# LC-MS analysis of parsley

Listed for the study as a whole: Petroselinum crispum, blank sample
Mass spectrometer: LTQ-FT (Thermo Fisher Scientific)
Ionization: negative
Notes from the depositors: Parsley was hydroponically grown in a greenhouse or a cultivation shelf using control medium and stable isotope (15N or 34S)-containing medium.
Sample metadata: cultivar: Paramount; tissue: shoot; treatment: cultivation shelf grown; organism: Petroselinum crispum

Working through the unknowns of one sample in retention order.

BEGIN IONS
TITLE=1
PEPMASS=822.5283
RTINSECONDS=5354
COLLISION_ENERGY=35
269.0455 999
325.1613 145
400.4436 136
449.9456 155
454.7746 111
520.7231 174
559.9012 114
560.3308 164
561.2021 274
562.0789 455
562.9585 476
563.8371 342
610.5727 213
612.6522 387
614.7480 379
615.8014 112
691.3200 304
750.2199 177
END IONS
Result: Tentatively the lipid PC 36:6 (C44H76NO8P, [M+HCOO]-). Much of the strong signal is not assigned to this ion.

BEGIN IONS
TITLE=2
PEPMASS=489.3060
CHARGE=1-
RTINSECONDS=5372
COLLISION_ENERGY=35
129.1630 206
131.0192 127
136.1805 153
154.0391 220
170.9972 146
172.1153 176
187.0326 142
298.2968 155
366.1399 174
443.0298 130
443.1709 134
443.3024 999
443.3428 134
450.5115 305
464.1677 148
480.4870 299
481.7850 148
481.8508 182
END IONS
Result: Ion formula probably C25H45O9-. Much of the strong signal is not assigned to this ion.

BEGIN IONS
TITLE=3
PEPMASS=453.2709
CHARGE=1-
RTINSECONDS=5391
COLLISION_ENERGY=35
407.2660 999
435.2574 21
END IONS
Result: Mass differences fit CH2O2 to 407.2660. Candidate ion formulas, none certain: C21H41O10- (54% of fragment height); C22H37N4O6- (59% of fragment height).

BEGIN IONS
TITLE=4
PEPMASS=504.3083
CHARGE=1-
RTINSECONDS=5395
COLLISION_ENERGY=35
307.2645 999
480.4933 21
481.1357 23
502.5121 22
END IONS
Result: Ion formula probably C25H47NO7P-. (p = 0.65).
Peaks: 307.2645 C20H35O2-

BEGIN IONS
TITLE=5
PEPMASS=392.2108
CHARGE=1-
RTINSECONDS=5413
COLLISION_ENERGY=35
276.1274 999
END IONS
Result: Candidate ion formulas, none certain: C20H31N3O3P- (92% of fragment height). If right, neutral C20H32N3O3P, [M-H]-.

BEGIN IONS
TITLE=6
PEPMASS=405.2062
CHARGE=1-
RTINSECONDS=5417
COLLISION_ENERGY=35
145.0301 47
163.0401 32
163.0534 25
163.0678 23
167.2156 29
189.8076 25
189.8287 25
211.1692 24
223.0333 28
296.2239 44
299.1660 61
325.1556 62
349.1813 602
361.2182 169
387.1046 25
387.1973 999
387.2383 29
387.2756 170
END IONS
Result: Candidate ion formulas, none certain: C18H33N2O6S- (63% of fragment height).

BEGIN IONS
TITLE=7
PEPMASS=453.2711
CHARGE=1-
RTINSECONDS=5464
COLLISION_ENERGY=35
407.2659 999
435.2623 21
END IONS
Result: Mass differences fit CH2O2 to 407.2659. Candidate ion formulas, none certain: C22H37N4O6- (80% of fragment height).

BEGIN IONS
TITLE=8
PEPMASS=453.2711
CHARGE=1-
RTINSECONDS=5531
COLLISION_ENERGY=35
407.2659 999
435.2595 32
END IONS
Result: Mass differences fit CH2O2 to 407.2659. Candidate ion formulas, none certain: C22H37N4O6- (69% of fragment height).

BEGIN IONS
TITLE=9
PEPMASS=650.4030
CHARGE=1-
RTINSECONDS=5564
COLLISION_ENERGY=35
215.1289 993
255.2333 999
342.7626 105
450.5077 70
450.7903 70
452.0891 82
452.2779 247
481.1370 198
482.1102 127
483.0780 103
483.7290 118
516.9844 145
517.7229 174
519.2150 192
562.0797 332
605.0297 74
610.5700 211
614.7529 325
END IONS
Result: Ion formula probably C32H61NO10P-. (p = 0.58).
Peaks: 452.2779 C21H43NO7P- | 255.2333 C16H31O2- | 215.1289 C11H19O4-

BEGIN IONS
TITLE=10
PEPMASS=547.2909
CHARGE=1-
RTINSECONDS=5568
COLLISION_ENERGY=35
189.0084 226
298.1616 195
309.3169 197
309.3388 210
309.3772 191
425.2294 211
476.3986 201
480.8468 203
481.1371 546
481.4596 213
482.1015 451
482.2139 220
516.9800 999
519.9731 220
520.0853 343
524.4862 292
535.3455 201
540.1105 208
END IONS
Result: Ion formula probably C30H43O9-. Much of the strong signal is not assigned to this ion.

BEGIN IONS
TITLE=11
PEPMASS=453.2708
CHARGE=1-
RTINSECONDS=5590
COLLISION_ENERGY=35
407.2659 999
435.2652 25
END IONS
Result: Mass differences fit CH2O2 to 407.2659. Candidate ion formulas, none certain: C21H41O10- (67% of fragment height); C22H37N4O6- (67% of fragment height).

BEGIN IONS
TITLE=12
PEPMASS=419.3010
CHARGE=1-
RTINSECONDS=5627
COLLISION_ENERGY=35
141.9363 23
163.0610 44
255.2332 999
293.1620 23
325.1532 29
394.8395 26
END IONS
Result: Ion C22H43O7-, likely [M-H]- of C22H44O7; structure open. (p = 0.80).
Structure candidates, most likely first: 2,3,4,5,6-pentahydroxyhexyl hexadecanoate, CCCCCCCCCCCCCCCC(=O)OCC(O)C(O)C(O)C(O)CO as [M-H]-: 29% | [3-hydroxy-2,2-bis(hydroxymethyl)propyl] hexadecanoate, CCCCCCCCCCCCCCCC(=O)OCC(CO)(CO)CO as [M+HCOO]-: 5% | [2-hydroxy-3-(2-hydroxyethoxy)propyl] hexadecanoate, CCCCCCCCCCCCCCCC(=O)OCC(O)COCCO as [M+HCOO]-: 4% | CCCCCCCCCCCCCCCC(=O)OC(C(O)CO)C(O)C(O)CO as [M-H]-: 3% | something else: 59%
Peaks: 255.2332 C16H31O2- | 163.0610 C6H11O5-

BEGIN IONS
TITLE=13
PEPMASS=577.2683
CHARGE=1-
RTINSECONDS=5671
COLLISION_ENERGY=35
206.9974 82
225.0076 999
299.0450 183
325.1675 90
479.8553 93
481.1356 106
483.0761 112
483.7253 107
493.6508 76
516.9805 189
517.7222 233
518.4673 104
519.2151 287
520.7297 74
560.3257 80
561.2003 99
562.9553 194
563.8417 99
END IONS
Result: Ion formula probably C27H45O11S-. Much of the strong signal is not assigned to this ion.

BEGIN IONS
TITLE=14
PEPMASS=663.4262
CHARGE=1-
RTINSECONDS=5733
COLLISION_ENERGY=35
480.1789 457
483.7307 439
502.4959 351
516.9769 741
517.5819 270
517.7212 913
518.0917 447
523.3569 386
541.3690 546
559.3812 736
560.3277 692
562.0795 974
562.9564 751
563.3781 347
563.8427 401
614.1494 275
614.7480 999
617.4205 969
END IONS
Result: Ion formula probably C41H59O7-. Much of the strong signal is not assigned to this ion.

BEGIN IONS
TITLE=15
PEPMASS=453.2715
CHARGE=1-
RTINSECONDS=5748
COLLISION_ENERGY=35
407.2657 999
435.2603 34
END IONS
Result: Mass differences fit CH2O2 to 407.2657. Candidate ion formulas, none certain: C22H37N4O6- (68% of fragment height).
